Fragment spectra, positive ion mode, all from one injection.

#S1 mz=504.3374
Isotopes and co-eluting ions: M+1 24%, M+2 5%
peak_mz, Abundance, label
56.038, 3, 
59.050, 4, 
86.097, 5, 
87.044, 13, C4H7O2+
89.060, 100, C4H9O2+
103.039, 51, C4H7O3+
103.076, 3, 
131.070, 5, C6H11O3+
133.086, 56, 
147.065, 7, C6H11O4+
177.112, 21, C8H17O4+
191.092, 6, C8H15O5+
212.128, 3, 
221.138, 5, C10H21O5+
230.139, 3, 
235.118, 3, 
327.201, 3, 
459.280, 59, C20H43O11+ loss of C2H7N
460.283, 4, 
469.229, 10, 
487.240, 5, 
504.338, 75, C22H50NO11+ precursor
Call: Ion C22H50NO11+, likely [M+NH4]+ of C22H46O11; structure open. Likely class: Organooxygen compounds. tR 6.4 min. Collision energy 30.
Ranked candidates for C22H46O11 [M+NH4]+: CCOCCOCCOCCOCCOCCOCCOCCOCCOCCOCCO (0.30); something else (0.70)

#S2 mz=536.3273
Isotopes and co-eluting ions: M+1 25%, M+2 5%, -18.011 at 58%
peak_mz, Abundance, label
59.050, 4, C3H7O+
69.034, 3, 
73.029, 4, C3H5O2+
73.065, 4, 
87.044, 100, C4H7O2+
89.060, 37, C4H9O2+
95.049, 4, 
113.060, 17, C6H9O2+
117.091, 3, 
131.070, 11, C6H11O3+
133.086, 18, 
157.086, 3, 
175.097, 5, C8H15O4+
177.113, 6, C8H17O4+
201.112, 3, 
219.123, 4, 
283.175, 2, 
299.062, 2, 
395.226, 3, 
483.280, 18, C22H43O11+ loss of 2 H2O + NH3
484.284, 2, 
536.330, 10, C22H50NO13+ precursor
Call: Ion C22H50NO13+, likely [M+NH4]+ of C22H46O13; structure open. tR 6.4 min. Collision energy 30.

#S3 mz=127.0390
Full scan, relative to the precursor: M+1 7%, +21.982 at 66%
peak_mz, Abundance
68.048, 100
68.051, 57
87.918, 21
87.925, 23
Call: Best ion formula, uncertain: C6H7O3+. Much of the strong signal is not assigned to this ion. tR 6.4 min. Collision energy 30.

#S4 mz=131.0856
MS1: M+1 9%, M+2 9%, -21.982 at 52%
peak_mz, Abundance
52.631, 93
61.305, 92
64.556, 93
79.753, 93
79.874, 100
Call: Ion formula C10H11+; adduct and structure open. Possibly formed in the source. Much of the strong signal is not assigned to this ion. tR 6.4 min. Collision energy 30.

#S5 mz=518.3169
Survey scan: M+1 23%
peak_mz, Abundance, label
59.049, 5, C3H7O+
70.066, 6, 
84.081, 5, 
86.097, 16, 
87.044, 87, C4H7O2+
89.060, 70, C4H9O2+
103.039, 53, C4H7O3+
113.059, 13, C6H9O2+
131.070, 14, C6H11O3+
133.086, 33, 
147.065, 5, C6H11O4+
175.096, 6, C8H15O4+
177.112, 16, C8H17O4+
191.091, 11, C8H15O5+
233.781, 5, 
299.062, 9, 
303.914, 4, 
351.009, 5, 
455.249, 9, C20H39O11+ loss of C2H9NO
473.261, 22, C20H41O12+ loss of C2H7N
483.282, 5, C22H43O11+ loss of H2O + NH3
518.317, 100, C22H48NO12+ precursor
Call: Ion C22H48NO12+, likely [M+NH4]+ of C22H44O12; structure open. Likely class: Carboxylic acids and derivatives. tR 6.4 min. Collision energy 30.
Ranked candidates for C22H44O12 [M+NH4]+: CCOC(=O)COCCOCCOCCOCCOCCOCCOCCOCCOCCO (in silico) (0.20); COC(=O)CCOCCOCCOCCOCCOCCOCCOCCOCCOCCO (0.03); something else (0.77)

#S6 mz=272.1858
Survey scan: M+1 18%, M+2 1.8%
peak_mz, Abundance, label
70.066, 60, C4H8N+
72.082, 35, C4H10N+
84.081, 65, C5H10N+ loss of C9H16O4
86.097, 100, C5H12N+ loss of C9H14O4
90.055, 63, C3H8NO2+ loss of C11H18O2
95.085, 36, C7H11+ loss of C7H15NO4
116.070, 52, C5H10NO2+ loss of C9H16O2
129.102, 55, 
144.042, 36, 
Call: Best ion formula, uncertain: C14H26NO4+. A better scan would help confirm this. tR 6.5 min. Collision energy 30.

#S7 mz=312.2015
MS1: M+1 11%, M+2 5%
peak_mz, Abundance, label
59.050, 22, C3H7O+
60.053, 4, 
86.096, 5, 
87.044, 90, C4H7O2+
89.060, 100, C4H9O2+
90.063, 6, 
103.075, 12, C5H11O2+
107.070, 6, C4H11O3+
121.085, 4, C5H13O3+ loss of C8H17NO4
131.070, 24, C6H11O3+ loss of C7H19NO4
133.086, 53, 
175.096, 20, 
177.099, 12, 
177.113, 8, C8H17O4+ loss of C5H13NO3
196.126, 4, 
207.123, 7, C9H19O5+ loss of C4H11NO2
209.139, 9, C9H21O5+ loss of C4H9NO2
219.122, 4, 
223.108, 12, 
283.173, 4, 
295.175, 6, C13H27O7+ loss of NH3
312.202, 92, C13H30NO7+ precursor
Call: Ion C13H30NO7+, likely [M+NH4]+ of C13H26O7; structure open. tR 6.5 min. Collision energy 30.
Ranked candidates for C13H26O7 [M+NH4]+: COCCOCCOCCOCCOCCC(=O)OC (0.29); OCCOCCOCCOCCOCCOCC1CO1 (0.04); COCCOCCOCCOCCOCCOCC=O (0.04); something else (0.63)

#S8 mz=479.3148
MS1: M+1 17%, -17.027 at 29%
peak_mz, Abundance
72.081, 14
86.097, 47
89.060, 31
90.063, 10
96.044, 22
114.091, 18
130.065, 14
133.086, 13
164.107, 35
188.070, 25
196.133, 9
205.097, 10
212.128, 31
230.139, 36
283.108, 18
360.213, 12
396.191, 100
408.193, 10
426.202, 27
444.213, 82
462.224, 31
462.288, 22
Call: Losses from the precursor: NH3 to 462.288. Small ions: 164.107 C10H14NO+, 130.065 C9H8N+, 114.091 C6H12NO+, 96.044 C5H6NO+, 89.060 C4H9O2+, 86.097 C5H12N+, 72.081 C4H10N+. tR 6.5 min. Collision energy 30.

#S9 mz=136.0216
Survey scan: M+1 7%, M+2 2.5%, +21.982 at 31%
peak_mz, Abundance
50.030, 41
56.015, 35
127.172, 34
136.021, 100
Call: Best ion formula, uncertain: C7H6NS+. Much of the strong signal is not assigned to this ion. tR 6.5 min. Collision energy 30.

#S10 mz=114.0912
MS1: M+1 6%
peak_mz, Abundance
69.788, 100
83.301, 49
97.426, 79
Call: Best ion formula, uncertain: C6H12NO+. A better scan would help confirm this. Much of the strong signal is not assigned to this ion. tR 6.5 min. Collision energy 30.

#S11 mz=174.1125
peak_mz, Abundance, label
55.912, 3, 
57.070, 3, 
68.966, 11, 
83.085, 3, 
86.096, 100, C5H12N+ loss of C3H4O3
87.044, 6, C4H7O2+ loss of C4H9NO
88.022, 6, 
91.054, 3, 
114.040, 3, 
118.065, 14, 
128.107, 16, C7H14NO+ loss of CH2O2
131.073, 4, 
132.081, 39, 
132.102, 25, C6H14NO2+ loss of C2H2O
144.081, 4, 
145.088, 8, 
158.096, 3, 
159.104, 9, 
Call: [M+H]+ of C8H15NO3; a weak lead is N-acetyl-l-leucine, CC(=O)NC(CC(C)C)C(=O)O or something close to it. Likely class: Carboxylic acids and derivatives. The spectrum may be mixed. tR 6.6 min. Collision energy 30.
Ranked candidates for C8H15NO3 [M+H]+: N-acetyl-l-leucine, CC(=O)NC(CC(C)C)C(=O)O (0.55); N-Acetyl-allo-isoleucine, CCC(C)C(NC(C)=O)C(=O)O (0.06); something else (0.39)

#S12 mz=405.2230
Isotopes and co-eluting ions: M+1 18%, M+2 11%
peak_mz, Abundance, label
69.070, 6, C5H9+
70.066, 3, 
76.040, 8, C2H6NO2+
84.081, 4, C5H10N+
85.028, 10, C4H5O2+
86.096, 30, C5H12N+
88.039, 7, C3H6NO2+
98.096, 31, C6H12N+
116.070, 3, 
132.102, 3, 
144.102, 90, C7H14NO2+
180.102, 15, C10H14NO2+
201.124, 3, 
228.123, 31, C11H18NO4+ loss of C7H15NO4
246.107, 3, 
246.133, 100, C11H20NO5+ loss of C7H13NO3
247.136, 3, 
257.186, 12, C13H25N2O3+ loss of C5H8O5
303.166, 10, 
357.181, 4, 
387.211, 16, C18H31N2O7+ loss of H2O
405.224, 70, C18H33N2O8+ precursor
Call: Ion C18H33N2O8+, likely [M+H]+ of C18H32N2O8; structure open. Likely class: Carboxylic acids and derivatives. tR 6.6 min. Collision energy 30.

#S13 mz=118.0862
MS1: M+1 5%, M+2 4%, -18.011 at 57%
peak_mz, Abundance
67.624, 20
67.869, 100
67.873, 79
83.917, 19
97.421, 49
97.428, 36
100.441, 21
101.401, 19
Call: Best ion formula, uncertain: C5H12NO2+. A better scan would help confirm this. Much of the strong signal is not assigned to this ion. tR 6.6 min. Collision energy 30.

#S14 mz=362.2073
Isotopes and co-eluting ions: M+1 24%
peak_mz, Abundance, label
50.050, 4, 
69.070, 5, C5H9+
70.065, 25, C4H8N+
72.081, 8, C4H10N+
84.081, 7, C5H10N+
86.097, 12, C5H12N+
116.070, 12, C5H10NO2+
120.081, 16, C8H10N+
123.976, 5, 
130.122, 100, C7H16NO+
217.136, 5, 
219.150, 9, C13H19N2O+ loss of C6H9NO3
226.266, 4, 
245.132, 4, 
247.142, 5, 
263.139, 10, C14H19N2O3+ loss of C5H9NO
362.207, 44, C19H28N3O4+ precursor
Call: Ion C19H28N3O4+, likely [M+H]+ of C19H27N3O4; structure open. Likely class: Carboxylic acids and derivatives. tR 6.6 min. Collision energy 30.

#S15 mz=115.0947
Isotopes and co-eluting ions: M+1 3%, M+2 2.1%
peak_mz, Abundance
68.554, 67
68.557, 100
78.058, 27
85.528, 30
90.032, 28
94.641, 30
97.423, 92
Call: Best ion formula, uncertain: C6H12NO+. The selected precursor is its M+1 isotope peak. tR 6.6 min. Collision energy 30.

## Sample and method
MS platform: Thermo Scientific Q Exactive Plus
